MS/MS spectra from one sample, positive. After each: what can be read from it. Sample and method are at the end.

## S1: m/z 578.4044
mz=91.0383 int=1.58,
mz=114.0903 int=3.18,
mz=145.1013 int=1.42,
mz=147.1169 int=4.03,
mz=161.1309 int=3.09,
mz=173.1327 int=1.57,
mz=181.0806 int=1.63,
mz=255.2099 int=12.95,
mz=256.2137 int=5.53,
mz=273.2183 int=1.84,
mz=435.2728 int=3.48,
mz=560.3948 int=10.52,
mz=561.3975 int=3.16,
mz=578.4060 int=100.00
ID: [M+H]+ of C33H55NO7; a weak lead is CC1CCC2(NC1)OC1CC3C4CCC5CC(OC6OC(CO)C(O)C(O)C6O)CCC5(C)C4CCC3(C)C1C2C or something close to it. Estimated probability 0.69. tR 4.6 min.
Chance of each structure for C33H55NO7 [M+H]+: CC1CCC2(NC1)OC1CC3C4CCC5CC(OC6OC(CO)C(O)C(O)C6O)CCC5(C)C4CCC3(C)C1C2C 0.69; other 0.31
Peaks: m/z 91.0383 C3H7O3+; m/z 114.0903 C6H12NO+; m/z 145.1013 C11H13+; m/z 147.1169 C11H15+; m/z 173.1327 C13H17+; m/z 255.2099 C19H27+; m/z 435.2728 C25H39O6+; m/z 560.3948 C33H54NO6+ loss of H2O; m/z 578.4060 precursor

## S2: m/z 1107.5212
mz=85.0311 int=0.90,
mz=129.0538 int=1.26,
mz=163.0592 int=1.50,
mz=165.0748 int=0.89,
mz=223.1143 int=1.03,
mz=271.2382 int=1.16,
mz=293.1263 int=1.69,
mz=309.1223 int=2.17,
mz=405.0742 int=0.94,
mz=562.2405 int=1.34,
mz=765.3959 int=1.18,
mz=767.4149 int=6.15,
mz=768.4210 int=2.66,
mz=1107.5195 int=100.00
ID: [M+Na]+ of C50H84O25; probably Capsianoside ii, C=CC(C)(CCC=C(C)CCC=C(C)CCC=C(C)COC1OC(C)C(O)C(OC2OC(COC3OC(C)C(O)C(O)C3O)C(O)C(O)C2O)C1O)OC1OC(CO)C(O)C(O)C1OC1OC(CO)C(O)C(O)C1O or a near isomer. This ion alone may not settle the call. Estimated probability 0.70. tR 5.1 min.
Peaks: m/z 129.0538 C6H9O3+; m/z 163.0592 C6H11O5+; m/z 165.0748 C6H13O5+; m/z 767.4149 C38H64NaO14+; m/z 1107.5195 precursor

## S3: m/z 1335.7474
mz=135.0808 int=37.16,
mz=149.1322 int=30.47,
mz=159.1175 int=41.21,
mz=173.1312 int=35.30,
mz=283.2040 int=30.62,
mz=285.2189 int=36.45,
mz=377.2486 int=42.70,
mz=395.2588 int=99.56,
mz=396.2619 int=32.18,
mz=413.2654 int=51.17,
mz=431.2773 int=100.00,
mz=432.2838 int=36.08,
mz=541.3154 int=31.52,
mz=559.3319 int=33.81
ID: By mass alone: 149.1322 C11H17+, 135.0808 C9H11O+. tR 5.7 min.

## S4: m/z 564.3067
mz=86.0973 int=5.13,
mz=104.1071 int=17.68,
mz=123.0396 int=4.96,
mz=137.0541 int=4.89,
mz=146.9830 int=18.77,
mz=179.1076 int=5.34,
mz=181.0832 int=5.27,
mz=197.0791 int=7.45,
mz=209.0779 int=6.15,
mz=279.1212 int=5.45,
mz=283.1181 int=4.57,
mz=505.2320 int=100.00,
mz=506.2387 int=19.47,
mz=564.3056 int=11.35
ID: A weak lead: LPC 20:5, C28H48NO7P, [M+Na]+. Estimated probability 0.69. tR 6.5 min.
Peaks: m/z 86.0973 C5H12N+; m/z 104.1071 C5H14NO+; m/z 146.9830 C4H4O4P+; m/z 181.0832 C8H14NaO3+; m/z 197.0791 C8H14NaO4+; m/z 505.2320 C25H39NaO7P+ loss of C3H9N; m/z 506.2387 C25H40NaO7P+•; m/z 564.3056 precursor

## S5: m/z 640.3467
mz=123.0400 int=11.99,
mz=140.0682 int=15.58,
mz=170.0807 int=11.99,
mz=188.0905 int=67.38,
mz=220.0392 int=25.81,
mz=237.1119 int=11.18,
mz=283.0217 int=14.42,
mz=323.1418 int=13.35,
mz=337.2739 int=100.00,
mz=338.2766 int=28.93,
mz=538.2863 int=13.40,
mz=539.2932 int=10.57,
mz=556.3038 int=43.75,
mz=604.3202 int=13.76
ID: [M+H]+ of C29H54NO12P; a weak lead is CCCCCC=CCC=CCCCCCCCC(=O)OCC(O)COP(=O)(O)OCCNCC1(O)OCC(O)C(O)C1O or something close to it. Estimated probability 0.51. tR 6.6 min.
Chance of each structure for C29H54NO12P [M+H]+: CCCCCC=CCC=CCCCCCCCC(=O)OCC(O)COP(=O)(O)OCCNCC1(O)OCC(O)C(O)C1O 0.44; CCCCCC=CCC=CCCCCCCCC(=O)OC(CO)COP(=O)(O)OCCNCC1(O)OCC(O)C(O)C1O 0.27; Hexosyl LPE 18:2, CCCCCC=CCC=CCCCCCCCC(=O)OC(CO)COP(=O)(O)OCCNC1OC(CO)C(O)C(O)C1O 0.06; other 0.23
Peaks: m/z 170.0807 C8H12NO3+; m/z 188.0905 C8H14NO4+; m/z 283.0217 C8H12O9P+; m/z 337.2739 C21H37O3+; m/z 556.3038 C28H47NO8P+ loss of CH8O4

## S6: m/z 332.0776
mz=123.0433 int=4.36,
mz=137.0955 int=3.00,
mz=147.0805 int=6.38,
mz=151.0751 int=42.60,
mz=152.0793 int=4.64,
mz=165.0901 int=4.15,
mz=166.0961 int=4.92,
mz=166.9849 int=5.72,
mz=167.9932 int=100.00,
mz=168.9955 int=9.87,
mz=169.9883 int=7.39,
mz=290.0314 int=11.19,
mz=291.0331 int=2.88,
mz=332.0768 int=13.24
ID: Formula candidates: C11H19NNaO7S+ (85% of fragment height). tR 6.9 min.

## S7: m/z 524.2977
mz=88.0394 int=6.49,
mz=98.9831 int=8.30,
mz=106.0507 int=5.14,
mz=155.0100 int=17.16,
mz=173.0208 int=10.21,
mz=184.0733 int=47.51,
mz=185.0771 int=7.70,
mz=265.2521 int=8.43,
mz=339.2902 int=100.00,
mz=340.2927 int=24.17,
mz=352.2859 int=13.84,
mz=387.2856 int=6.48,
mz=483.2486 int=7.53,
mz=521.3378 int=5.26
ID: A weak lead: LPS 18:1, C24H46NO9P, [M+H]+. Estimated probability 0.64. tR 7.0 min.
Peaks: m/z 88.0394 C3H6NO2+; m/z 98.9831 H4O4P+; m/z 106.0507 C3H8NO3+; m/z 155.0100 C3H8O5P+; m/z 173.0208 C3H10O6P+; m/z 184.0733 C5H15NO4P+; m/z 265.2521 C18H33O+; m/z 339.2902 C21H39O3+; m/z 352.2859 C21H38NO3+

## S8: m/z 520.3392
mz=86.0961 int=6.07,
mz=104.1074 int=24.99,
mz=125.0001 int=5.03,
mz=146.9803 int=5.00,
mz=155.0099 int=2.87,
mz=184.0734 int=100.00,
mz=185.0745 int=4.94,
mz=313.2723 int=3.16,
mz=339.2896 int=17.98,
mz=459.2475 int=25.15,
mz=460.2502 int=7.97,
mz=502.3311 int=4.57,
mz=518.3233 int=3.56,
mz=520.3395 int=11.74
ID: A weak lead: LPC 18:2, C26H50NO7P, [M+H]+. Estimated probability 0.53. tR 7.0 min.
Peaks: m/z 86.0961 C5H12N+; m/z 104.1074 C5H14NO+; m/z 125.0001 C2H6O4P+; m/z 184.0734 C5H15NO4P+; m/z 339.2896 C21H39O3+; m/z 520.3395 precursor

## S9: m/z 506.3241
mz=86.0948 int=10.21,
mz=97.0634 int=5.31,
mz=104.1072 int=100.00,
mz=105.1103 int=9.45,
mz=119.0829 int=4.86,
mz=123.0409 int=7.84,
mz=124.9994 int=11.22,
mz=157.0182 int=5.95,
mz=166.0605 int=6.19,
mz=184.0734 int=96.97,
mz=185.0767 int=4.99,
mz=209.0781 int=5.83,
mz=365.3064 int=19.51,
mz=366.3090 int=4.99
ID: Tentative composition C25H49NO7P+. This spectrum alone may not be enough to confirm it. Estimated probability 0.61. tR 7.3 min.
Peaks: m/z 104.1072 C5H14NO+; m/z 124.9994 C2H6O4P+; m/z 184.0734 C5H15NO4P+; m/z 365.3064 C23H41O3+

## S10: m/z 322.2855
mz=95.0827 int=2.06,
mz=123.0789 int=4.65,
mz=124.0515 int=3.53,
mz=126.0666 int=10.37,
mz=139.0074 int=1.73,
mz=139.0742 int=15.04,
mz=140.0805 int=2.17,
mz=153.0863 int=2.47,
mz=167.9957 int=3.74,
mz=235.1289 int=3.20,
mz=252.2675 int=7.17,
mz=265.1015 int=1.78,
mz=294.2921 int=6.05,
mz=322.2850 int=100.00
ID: Formula candidates: C19H36N3O+ (40% of fragment height). tR 7.4 min.

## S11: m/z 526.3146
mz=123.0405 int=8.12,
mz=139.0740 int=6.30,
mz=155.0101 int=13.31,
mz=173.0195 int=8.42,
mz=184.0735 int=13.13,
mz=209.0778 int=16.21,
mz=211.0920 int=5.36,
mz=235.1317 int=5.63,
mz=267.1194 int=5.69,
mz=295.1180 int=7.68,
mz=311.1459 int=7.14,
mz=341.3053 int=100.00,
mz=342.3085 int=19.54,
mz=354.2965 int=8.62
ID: Probably LPS 18:0, C24H48NO9P, as [M+H]+. Estimated probability 0.76. tR 7.5 min.
Peaks: m/z 155.0101 C3H8O5P+; m/z 184.0735 C5H15NO4P+; m/z 235.1317 C14H19O3+; m/z 341.3053 C21H41O3+

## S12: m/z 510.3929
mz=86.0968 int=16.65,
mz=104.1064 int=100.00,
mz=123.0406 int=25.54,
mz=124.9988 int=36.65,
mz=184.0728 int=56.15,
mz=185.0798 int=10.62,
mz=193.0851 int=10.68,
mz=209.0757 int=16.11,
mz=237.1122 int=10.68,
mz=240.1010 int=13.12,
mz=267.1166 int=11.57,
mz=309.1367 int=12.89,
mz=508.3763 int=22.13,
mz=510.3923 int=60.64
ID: A weak lead: LPC O-18:0, C26H56NO6P, [M+H]+. Estimated probability 0.60. tR 7.9 min.
Peaks: m/z 86.0968 C5H12N+; m/z 104.1064 C5H14NO+; m/z 124.9988 C2H6O4P+; m/z 184.0728 C5H15NO4P+; m/z 193.0851 C11H13O3+; m/z 510.3923 precursor

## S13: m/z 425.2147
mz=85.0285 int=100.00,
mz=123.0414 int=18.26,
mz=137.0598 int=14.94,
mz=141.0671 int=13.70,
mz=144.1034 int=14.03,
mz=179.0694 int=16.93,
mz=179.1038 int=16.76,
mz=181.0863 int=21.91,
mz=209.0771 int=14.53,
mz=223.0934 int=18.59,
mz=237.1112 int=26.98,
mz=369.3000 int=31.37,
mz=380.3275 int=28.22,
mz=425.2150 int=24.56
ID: Tentative composition C20H34NaO8+. This spectrum alone may not be enough to confirm it. Estimated probability 0.68. tR 8.2 min.
Peaks: m/z 85.0285 C4H5O2+; m/z 179.0694 C10H11O3+; m/z 179.1038 C9H16NaO2+; m/z 181.0863 C10H13O3+; m/z 223.0934 C10H16NaO4+; m/z 425.2150 precursor

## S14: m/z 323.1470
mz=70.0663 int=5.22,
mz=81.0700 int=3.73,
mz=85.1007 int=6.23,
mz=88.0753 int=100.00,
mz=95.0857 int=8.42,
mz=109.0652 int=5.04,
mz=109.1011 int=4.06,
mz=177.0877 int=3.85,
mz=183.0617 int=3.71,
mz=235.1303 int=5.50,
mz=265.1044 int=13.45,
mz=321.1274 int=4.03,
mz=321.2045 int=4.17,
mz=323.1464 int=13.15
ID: Tentative composition C15H24NaO6+. This spectrum alone may not be enough to confirm it. Much of the strong signal is not assigned to this ion. tR 8.8 min.

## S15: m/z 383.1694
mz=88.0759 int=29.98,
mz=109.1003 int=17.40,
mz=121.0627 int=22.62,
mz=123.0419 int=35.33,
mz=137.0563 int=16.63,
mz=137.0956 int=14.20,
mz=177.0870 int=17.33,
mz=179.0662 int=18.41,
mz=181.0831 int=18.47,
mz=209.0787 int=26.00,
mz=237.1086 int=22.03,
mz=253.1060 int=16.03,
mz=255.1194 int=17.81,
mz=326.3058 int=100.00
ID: Tentative composition C19H27O8+. This spectrum alone may not be enough to confirm it. Much of the strong signal is not assigned to this ion. tR 8.9 min.

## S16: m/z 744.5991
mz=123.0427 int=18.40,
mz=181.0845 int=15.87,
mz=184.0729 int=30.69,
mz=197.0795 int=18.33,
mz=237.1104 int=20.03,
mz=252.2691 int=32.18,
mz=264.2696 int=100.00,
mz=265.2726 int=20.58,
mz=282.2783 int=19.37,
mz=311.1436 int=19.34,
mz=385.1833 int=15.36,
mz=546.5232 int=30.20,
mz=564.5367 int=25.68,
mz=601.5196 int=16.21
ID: Mass differences fit C6H12O6 to 564.5367. tR 10.7 min.

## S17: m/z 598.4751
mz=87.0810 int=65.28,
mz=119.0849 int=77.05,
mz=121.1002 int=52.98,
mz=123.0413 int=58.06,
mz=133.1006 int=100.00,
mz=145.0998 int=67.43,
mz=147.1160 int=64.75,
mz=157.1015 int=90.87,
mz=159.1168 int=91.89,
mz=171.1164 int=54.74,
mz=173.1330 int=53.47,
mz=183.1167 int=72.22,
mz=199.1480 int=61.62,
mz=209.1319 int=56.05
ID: By mass alone: 173.1330 C13H17+, 171.1164 C13H15+, 159.1168 C12H15+, 157.1015 C12H13+, 147.1160 C11H15+, 133.1006 C10H13+, 121.1002 C9H13+, 119.0849 C9H11+, 87.0810 C5H11O+. Formula candidates: C38H65NO2P+ (85% of fragment height). tR 10.9 min.

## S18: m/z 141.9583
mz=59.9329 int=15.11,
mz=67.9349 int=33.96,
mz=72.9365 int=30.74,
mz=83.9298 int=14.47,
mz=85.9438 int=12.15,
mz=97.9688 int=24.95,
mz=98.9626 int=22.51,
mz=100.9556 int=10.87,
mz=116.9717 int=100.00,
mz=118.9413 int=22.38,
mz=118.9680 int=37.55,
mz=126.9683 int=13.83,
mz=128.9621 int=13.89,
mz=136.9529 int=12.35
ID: Reads as inorganic or metal-containing ion. Estimated probability 0.80. tR 13.2 min.

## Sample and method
Source given for the study: food metagenome
Acquired on: maXis
Preparation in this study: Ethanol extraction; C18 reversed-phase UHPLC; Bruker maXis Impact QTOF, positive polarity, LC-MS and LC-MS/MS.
Setting: Amazon food
Material: food
Method: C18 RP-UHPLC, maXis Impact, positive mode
Food: Red meat
Extract: ethanol
Study: UrbanizationGradient Foods
